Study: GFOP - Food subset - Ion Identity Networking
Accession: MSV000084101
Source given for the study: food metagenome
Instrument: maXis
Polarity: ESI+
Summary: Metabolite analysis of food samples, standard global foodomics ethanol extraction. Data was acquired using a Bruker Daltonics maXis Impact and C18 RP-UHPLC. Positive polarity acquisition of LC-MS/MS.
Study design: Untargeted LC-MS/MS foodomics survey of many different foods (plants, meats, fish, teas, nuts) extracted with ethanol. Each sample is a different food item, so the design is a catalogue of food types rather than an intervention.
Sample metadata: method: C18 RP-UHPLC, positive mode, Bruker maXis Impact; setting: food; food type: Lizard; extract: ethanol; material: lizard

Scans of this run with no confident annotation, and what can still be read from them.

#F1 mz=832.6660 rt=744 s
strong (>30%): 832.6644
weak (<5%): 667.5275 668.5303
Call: Composition C48H91NNaO8+; not identified further. Another ion of the same compound would help confirm this.

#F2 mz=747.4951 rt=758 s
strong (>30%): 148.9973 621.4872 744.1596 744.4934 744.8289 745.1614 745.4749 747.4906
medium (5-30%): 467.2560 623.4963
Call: Tentative composition C41H73NaO8P+. A better scan would help confirm this.

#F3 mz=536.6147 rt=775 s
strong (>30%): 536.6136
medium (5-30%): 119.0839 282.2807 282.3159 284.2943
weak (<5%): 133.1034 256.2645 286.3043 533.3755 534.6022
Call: Composition C37H78N+; not identified further. A better scan would help confirm this.

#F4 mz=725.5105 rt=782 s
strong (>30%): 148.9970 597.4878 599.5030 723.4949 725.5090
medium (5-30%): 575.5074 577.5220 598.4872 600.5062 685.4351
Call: Composition C41H74O8P+; not identified further. Another ion of the same compound would help confirm this.

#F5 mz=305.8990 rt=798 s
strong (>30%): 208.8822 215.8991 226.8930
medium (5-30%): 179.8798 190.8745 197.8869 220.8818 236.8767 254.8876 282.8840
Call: Likely inorganic or metal-containing ion. Confidence 0.80.
